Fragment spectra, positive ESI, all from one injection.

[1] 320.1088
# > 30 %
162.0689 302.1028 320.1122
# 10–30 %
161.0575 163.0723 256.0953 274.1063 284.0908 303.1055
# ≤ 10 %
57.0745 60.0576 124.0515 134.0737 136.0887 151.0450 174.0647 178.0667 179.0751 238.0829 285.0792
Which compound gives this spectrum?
The ion is C11H18N3O8+. It comes off at 3.3 min.

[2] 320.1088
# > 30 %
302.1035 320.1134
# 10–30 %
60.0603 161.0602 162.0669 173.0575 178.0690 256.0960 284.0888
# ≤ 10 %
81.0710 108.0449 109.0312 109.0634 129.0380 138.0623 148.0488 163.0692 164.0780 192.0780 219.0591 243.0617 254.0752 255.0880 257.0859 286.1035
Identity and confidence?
The ion is C11H18N3O8+. Some main peaks are unassigned, so the spectrum may be mixed. It comes off at 3.5 min.

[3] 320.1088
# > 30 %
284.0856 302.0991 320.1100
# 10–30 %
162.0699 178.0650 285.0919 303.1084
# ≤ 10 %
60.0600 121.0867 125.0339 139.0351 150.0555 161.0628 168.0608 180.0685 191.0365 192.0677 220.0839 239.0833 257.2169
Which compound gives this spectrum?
[M+H]+ of C11H17N3O8; best candidate, uncertain: Tetrodotoxin, N=C1NC(O)C2C3OC4(O)OC(C(O)C2(N1)C4O)C3(O)CO. Confidence 0.61. It comes off at 3.3 min.
Structure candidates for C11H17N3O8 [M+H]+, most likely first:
Tetrodotoxin, N=C1NC(O)C2C3OC4(O)OC(C(O)C2(N1)C4O)C3(O)CO, p=61%
NC1=NC(O)C2C3OC4(O)OC(C3O)C(O)C2(N1)C4(O)CO, p=6%
not listed, p=33%
Annotated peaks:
121.0867 C5H13O3+ (loss of C6H5N3O5)
125.0339 C5H5N2O2+ (loss of C6H13NO6)
139.0351 C2H7N2O5+ (loss of C9H11NO3)
150.0555 C8H8NO2+ (loss of C3H10N2O6)
168.0608 C3H10N3O5+ (loss of C8H8O3)
284.0856 C11H14N3O6+ (loss of 2 H2O)
302.0991 C11H16N3O7+ (loss of H2O)
320.1100 C11H18N3O8+ precursor

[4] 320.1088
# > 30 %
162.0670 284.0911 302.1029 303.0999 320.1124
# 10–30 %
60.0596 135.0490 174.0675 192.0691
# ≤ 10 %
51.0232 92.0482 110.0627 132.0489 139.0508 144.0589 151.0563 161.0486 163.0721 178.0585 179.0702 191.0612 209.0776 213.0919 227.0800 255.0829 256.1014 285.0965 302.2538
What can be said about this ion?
The ion is C11H18N3O8+. It comes off at 3.3 min.

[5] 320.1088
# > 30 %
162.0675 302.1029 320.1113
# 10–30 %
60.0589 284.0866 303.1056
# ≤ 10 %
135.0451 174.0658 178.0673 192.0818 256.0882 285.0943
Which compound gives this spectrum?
The ion is C11H18N3O8+. It comes off at 3.4 min.

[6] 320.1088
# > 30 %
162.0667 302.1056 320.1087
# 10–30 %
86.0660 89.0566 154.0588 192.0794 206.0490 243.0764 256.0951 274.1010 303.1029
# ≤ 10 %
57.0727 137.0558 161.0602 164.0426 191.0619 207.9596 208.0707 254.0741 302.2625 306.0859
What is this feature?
The ion is C11H18N3O8+. This scan alone may not settle the call. Some main peaks are unassigned, so the spectrum may be mixed. It comes off at 3.5 min.

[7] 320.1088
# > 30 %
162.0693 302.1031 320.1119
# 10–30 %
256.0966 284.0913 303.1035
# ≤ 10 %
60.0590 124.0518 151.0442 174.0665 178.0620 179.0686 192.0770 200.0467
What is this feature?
The ion is C11H18N3O8+. Some main peaks are unassigned, so the spectrum may be mixed. It comes off at 3.4 min.

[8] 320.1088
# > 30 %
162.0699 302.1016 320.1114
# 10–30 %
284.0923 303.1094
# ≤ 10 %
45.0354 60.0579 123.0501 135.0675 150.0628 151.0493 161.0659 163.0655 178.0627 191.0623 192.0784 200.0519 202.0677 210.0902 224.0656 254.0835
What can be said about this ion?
The ion is C11H18N3O8+. It comes off at 3.4 min.

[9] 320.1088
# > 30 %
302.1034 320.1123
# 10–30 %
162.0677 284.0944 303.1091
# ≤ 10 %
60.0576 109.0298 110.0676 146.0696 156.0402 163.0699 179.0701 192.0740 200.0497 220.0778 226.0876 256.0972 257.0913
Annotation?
The ion is C11H18N3O8+. It comes off at 3.3 min.

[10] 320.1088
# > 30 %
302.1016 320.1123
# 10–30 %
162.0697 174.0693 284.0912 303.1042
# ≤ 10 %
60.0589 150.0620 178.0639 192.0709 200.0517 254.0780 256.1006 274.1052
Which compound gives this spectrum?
The ion is C11H18N3O8+. It comes off at 3.4 min.

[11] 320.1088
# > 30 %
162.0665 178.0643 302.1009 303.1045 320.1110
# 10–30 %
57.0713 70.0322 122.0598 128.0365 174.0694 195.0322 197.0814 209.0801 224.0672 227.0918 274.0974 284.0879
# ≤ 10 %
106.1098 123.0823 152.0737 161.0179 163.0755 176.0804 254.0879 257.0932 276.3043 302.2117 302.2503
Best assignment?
[M+H]+ of C11H17N3O8; best candidate, uncertain: Tetrodotoxin, N=C1NC(O)C2C3OC4(O)OC(C(O)C2(N1)C4O)C3(O)CO. Confidence 0.61. It comes off at 3.5 min.
Structure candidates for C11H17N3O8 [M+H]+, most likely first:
Tetrodotoxin, N=C1NC(O)C2C3OC4(O)OC(C(O)C2(N1)C4O)C3(O)CO, p=61%
COC1(O)C2OC3(O)OC1C1C(O)N=C(N)NC1(C2O)C3O, p=5%
N=C1NC(O)C2C(O)C(O)(CO)C3OC(=O)C(O)C2(N1)C3O (in silico), p=3%
not listed, p=31%
Annotated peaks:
57.0713 C4H9+
122.0598 C7H8NO+ (loss of C4H10N2O7)
161.0179 C4H5N2O5+ (loss of C7H13NO3)
162.0665 C8H8N3O+ (loss of C3H10O7)
163.0755 C10H11O2+ (loss of CH7N3O6)
176.0804 C9H10N3O+ (loss of C2H8O7)
197.0814 C10H13O4+ (loss of CH5N3O4)
224.0672 C9H10N3O4+ (loss of C2H8O4)
254.0879 C8H16NO8+ (loss of C3H2N2)
284.0879 C11H14N3O6+ (loss of 2 H2O)
302.1009 C11H16N3O7+ (loss of H2O)
320.1110 C11H18N3O8+ precursor

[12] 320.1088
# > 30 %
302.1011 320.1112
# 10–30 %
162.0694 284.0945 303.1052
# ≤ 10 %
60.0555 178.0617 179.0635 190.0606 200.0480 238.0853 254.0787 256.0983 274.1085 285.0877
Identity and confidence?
Tentatively Tetrodotoxin, N=C1NC(O)C2C3OC4(O)OC(C(O)C2(N1)C4O)C3(O)CO or a related isomer (C11H17N3O8, [M+H]+). Class: Diazanaphthalenes. Confidence 0.53. It comes off at 3.3 min.
Structure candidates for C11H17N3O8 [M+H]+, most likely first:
Tetrodotoxin, N=C1NC(O)C2C3OC4(O)OC(C(O)C2(N1)C4O)C3(O)CO, p=32%
NC1=NC(O)C2C3OC4(O)OC(C3O)C(O)C2(N1)C4(O)CO, p=8%
not listed, p=60%
Annotated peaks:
178.0617 C8H8N3O2+ (loss of C3H10O6)
190.0606 C9H8N3O2+ (loss of C2H10O6)
254.0787 C10H12N3O5+ (loss of CH6O3)
302.1011 C11H16N3O7+ (loss of H2O)
320.1112 C11H18N3O8+ precursor

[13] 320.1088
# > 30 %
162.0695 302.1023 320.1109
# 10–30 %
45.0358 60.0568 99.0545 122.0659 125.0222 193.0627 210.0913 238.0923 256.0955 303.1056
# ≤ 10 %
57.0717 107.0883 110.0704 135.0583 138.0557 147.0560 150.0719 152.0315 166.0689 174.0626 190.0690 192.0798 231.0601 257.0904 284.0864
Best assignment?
The ion is C11H18N3O8+. It comes off at 3.5 min.

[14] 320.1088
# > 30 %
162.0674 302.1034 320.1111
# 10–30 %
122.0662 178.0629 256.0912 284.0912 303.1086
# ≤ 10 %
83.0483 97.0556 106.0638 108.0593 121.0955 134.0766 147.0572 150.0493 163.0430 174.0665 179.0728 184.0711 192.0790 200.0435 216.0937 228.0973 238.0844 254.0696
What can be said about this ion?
The ion is C11H18N3O8+. It comes off at 3.5 min.

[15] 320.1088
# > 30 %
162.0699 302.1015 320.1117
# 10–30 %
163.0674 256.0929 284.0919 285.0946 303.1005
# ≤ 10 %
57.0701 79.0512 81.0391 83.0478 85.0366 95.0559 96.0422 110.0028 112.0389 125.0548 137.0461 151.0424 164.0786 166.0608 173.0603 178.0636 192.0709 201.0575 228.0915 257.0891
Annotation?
[M+H]+ of C11H17N3O8; best candidate, uncertain: Tetrodotoxin, N=C1NC(O)C2C3OC4(O)OC(C(O)C2(N1)C4O)C3(O)CO. It comes off at 3.4 min.

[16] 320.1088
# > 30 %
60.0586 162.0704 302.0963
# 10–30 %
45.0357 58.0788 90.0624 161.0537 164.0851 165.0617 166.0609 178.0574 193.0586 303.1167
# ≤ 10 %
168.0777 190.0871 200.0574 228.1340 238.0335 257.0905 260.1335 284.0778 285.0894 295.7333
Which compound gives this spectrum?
[M+H]+ of C11H17N3O8; best candidate, uncertain: Tetrodotoxin, N=C1NC(O)C2C3OC4(O)OC(C(O)C2(N1)C4O)C3(O)CO. Confidence 0.61. It comes off at 3.5 min.
Structure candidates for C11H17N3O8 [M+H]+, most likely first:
Tetrodotoxin, N=C1NC(O)C2C3OC4(O)OC(C(O)C2(N1)C4O)C3(O)CO, p=61%
not listed, p=39%
Annotated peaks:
166.0609 C7H8N3O2+ (loss of C4H10O6)
168.0777 C7H10N3O2+ (loss of C4H8O6)
238.0335 C10H8NO6+ (loss of CH10N2O2)
302.0963 C11H16N3O7+ (loss of H2O)

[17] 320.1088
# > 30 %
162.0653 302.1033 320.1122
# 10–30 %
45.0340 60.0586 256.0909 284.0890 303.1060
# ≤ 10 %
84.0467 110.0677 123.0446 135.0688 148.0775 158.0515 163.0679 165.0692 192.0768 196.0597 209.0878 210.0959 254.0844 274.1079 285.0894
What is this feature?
[M+H]+ of C11H17N3O8; best candidate, uncertain: Tetrodotoxin, N=C1NC(O)C2C3OC4(O)OC(C(O)C2(N1)C4O)C3(O)CO. It comes off at 3.4 min.

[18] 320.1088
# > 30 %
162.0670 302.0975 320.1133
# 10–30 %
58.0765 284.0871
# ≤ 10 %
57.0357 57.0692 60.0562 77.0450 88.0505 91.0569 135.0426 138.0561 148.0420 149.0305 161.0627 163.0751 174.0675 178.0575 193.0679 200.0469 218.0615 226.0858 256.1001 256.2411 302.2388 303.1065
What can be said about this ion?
[M+H]+ of C11H17N3O8; best candidate, uncertain: Tetrodotoxin, N=C1NC(O)C2C3OC4(O)OC(C(O)C2(N1)C4O)C3(O)CO. Confidence 0.57. It comes off at 3.5 min.
Structure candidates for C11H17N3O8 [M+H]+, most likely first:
Tetrodotoxin, N=C1NC(O)C2C3OC4(O)OC(C(O)C2(N1)C4O)C3(O)CO, p=57%
not listed, p=43%
Annotated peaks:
57.0692 C4H9+
138.0561 C7H8NO2+ (loss of C4H10N2O6)
162.0670 C8H8N3O+ (loss of C3H10O7)
163.0751 C10H11O2+ (loss of CH7N3O6)
200.0469 C10H6N3O2+ (loss of CH12O6)
218.0615 C3H12N3O8+ (loss of C8H6)
284.0871 C11H14N3O6+ (loss of 2 H2O)
302.0975 C11H16N3O7+ (loss of H2O)

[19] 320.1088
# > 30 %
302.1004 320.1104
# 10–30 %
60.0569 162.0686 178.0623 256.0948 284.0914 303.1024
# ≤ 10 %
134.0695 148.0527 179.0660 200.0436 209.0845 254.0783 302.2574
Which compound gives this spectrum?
Tentatively Tetrodotoxin, N=C1NC(O)C2C3OC4(O)OC(C(O)C2(N1)C4O)C3(O)CO or a related isomer (C11H17N3O8, [M+H]+). Confidence 0.52. It comes off at 3.3 min.
Structure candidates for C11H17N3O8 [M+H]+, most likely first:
Tetrodotoxin, N=C1NC(O)C2C3OC4(O)OC(C(O)C2(N1)C4O)C3(O)CO, p=31%
NC1=NC(O)C2C3OC4(O)OC(C3O)C(O)C2(N1)C4(O)CO, p=8%
not listed, p=61%
Annotated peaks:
254.0783 C10H12N3O5+ (loss of CH6O3)
256.0948 C10H14N3O5+ (loss of CH2O2 + H2O)
302.1004 C11H16N3O7+ (loss of H2O)
320.1104 C11H18N3O8+ precursor

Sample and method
MS platform: 6520 Quadrupole Time-of-Flight LC/MS
Run details: material: tetrodotoxin standard; method: 30 min gradient; run type: standard
Dataset: Colostethus imbricolus - SBCN column
Keywords: TTX, Dendrobatoidea, Poison frogs, Alkaloids
